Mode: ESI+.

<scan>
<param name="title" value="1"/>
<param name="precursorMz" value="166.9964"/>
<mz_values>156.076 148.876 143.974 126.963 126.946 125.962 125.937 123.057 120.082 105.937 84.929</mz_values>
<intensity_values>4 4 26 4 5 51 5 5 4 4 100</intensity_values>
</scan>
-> Likely inorganic or metal-containing ion. Confidence 0.80. tR 33 s.

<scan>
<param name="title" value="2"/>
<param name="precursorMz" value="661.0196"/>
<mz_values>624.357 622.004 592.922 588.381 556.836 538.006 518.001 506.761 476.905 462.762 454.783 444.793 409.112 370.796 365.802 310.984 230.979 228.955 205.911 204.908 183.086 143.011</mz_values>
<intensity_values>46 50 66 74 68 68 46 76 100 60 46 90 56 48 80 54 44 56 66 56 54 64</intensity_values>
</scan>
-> Likely inorganic or metal-containing ion. Confidence 0.65. tR 107 s.

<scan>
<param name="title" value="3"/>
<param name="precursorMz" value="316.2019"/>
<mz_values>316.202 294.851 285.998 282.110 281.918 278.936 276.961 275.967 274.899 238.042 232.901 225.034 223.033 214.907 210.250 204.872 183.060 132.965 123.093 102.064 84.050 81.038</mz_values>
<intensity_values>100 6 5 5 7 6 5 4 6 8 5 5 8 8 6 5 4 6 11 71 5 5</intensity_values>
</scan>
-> No confident match or formula. tR 121 s.

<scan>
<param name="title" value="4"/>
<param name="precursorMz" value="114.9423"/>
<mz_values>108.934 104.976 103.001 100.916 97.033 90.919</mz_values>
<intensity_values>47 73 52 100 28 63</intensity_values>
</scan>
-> Likely inorganic or metal-containing ion. Confidence 0.65. tR 123 s.

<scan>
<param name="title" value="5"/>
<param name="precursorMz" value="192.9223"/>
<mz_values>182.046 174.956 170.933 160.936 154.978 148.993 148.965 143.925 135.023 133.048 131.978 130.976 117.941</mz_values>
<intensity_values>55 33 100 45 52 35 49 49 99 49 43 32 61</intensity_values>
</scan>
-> Likely inorganic or metal-containing ion. Confidence 0.65. tR 148 s.

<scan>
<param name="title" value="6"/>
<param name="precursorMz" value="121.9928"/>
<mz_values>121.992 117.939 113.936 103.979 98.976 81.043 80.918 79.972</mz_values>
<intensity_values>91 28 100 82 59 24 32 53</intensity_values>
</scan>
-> Likely inorganic or metal-containing ion. Confidence 0.65. tR 155 s.

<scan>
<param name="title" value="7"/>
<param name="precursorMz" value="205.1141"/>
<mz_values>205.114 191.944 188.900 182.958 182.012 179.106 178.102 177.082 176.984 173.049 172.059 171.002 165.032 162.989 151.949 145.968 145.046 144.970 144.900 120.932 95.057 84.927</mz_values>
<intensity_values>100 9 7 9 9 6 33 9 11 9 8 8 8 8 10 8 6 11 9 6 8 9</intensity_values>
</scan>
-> Mass differences fit HCN to 178.102, C2H4 to 177.082. tR 182 s.

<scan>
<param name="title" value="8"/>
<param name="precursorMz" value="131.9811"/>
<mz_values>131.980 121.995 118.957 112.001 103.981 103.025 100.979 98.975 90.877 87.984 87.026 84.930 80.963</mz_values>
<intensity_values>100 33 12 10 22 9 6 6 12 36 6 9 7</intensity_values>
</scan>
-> Likely inorganic or metal-containing ion. Confidence 0.65. tR 191 s.

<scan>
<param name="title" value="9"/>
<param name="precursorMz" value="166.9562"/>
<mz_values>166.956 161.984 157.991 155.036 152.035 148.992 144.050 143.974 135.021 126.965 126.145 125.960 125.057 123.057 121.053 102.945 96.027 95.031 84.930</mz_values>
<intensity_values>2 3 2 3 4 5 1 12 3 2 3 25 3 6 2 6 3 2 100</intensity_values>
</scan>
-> Likely inorganic or metal-containing ion. Confidence 0.80. tR 248 s.

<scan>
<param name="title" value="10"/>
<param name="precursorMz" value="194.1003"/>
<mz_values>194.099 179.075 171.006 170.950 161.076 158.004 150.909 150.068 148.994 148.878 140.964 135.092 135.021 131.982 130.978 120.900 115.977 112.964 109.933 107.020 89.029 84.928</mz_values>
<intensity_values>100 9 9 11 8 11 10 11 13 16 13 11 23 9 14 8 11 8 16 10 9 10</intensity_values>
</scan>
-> No annotation. tR 281 s.

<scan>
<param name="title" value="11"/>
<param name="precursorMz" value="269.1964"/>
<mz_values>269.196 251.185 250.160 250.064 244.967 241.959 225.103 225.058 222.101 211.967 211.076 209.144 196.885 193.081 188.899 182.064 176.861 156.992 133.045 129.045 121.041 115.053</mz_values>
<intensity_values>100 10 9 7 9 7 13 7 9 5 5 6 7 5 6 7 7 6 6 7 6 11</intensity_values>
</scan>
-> Mass differences fit H2O to 251.185. tR 343 s.

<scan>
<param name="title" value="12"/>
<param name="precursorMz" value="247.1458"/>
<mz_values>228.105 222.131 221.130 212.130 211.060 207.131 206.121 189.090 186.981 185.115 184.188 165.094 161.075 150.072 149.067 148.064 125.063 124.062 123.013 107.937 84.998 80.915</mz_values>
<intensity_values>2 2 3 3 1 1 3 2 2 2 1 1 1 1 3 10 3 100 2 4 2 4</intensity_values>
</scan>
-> Candidate ion formulas, none certain: C14H19N2O2+ (41% of fragment height). tR 465 s.

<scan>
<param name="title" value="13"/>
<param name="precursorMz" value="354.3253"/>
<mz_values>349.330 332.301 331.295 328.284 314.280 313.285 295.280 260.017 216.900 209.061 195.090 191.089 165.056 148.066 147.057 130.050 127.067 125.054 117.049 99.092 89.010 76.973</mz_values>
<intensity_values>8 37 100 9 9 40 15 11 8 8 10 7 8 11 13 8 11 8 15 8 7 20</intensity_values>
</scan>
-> Unassigned. tR 483 s.

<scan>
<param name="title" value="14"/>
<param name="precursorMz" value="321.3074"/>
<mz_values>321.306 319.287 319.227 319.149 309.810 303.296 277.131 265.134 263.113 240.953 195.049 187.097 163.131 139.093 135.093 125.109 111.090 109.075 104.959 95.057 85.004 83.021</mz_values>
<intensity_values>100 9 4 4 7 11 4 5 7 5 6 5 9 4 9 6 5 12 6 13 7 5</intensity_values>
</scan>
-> Mass differences fit H2O to 303.296. tR 497 s.

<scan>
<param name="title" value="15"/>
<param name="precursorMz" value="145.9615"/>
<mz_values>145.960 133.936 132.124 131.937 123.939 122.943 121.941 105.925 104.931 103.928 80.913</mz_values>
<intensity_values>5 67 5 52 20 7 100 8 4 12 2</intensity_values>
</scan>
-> Likely inorganic or metal-containing ion. Confidence 0.80. tR 512 s.

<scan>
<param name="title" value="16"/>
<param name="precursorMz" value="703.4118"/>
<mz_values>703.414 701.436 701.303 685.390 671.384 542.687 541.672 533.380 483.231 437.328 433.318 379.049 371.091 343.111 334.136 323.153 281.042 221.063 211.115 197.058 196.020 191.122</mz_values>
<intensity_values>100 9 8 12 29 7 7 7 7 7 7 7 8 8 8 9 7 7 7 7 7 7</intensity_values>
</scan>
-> Mass differences fit CH4O to 671.384. tR 533 s.

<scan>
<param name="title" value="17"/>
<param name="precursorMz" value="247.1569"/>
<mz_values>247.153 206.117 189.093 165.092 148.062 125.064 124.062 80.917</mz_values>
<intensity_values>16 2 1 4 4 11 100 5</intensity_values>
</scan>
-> Candidate ion formulas, none certain: C13H19N4O+ (52% of fragment height). tR 535 s.

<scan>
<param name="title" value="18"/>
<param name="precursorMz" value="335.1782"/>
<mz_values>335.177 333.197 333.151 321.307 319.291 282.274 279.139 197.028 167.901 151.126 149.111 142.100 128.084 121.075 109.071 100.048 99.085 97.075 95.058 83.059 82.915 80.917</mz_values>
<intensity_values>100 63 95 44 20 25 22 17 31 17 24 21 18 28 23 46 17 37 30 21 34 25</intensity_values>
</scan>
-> Not annotated. tR 549 s.

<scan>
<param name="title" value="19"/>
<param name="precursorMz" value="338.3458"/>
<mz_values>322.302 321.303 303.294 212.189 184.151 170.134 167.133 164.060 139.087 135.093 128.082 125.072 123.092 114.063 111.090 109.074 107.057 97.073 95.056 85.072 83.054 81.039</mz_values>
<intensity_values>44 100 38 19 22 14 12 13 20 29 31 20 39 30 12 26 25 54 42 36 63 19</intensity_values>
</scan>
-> Not annotated. tR 552 s.

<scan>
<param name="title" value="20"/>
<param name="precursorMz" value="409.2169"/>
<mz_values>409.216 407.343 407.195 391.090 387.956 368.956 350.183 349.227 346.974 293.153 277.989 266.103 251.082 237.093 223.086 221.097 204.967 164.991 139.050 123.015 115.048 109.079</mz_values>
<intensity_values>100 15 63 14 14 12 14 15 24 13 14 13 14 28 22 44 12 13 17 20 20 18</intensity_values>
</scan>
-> Unknown. tR 568 s.

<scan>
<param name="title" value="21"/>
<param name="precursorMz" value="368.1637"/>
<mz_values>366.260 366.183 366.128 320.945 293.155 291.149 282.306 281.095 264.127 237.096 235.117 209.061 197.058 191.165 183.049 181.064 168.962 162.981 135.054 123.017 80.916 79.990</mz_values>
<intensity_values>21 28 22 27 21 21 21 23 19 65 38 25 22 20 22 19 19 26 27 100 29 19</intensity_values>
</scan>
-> No annotation. tR 575 s.

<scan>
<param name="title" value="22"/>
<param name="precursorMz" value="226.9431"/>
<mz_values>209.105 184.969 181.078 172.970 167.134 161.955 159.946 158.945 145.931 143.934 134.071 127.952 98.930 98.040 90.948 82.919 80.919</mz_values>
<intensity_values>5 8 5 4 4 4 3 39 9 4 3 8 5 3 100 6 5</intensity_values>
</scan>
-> Likely inorganic or metal-containing ion. Confidence 0.65. tR 594 s.

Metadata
Instrument: maXis
Run type: blank
Data set: 20200205 FecalKit LCMS Evaluation
Keywords: fecal, swabs
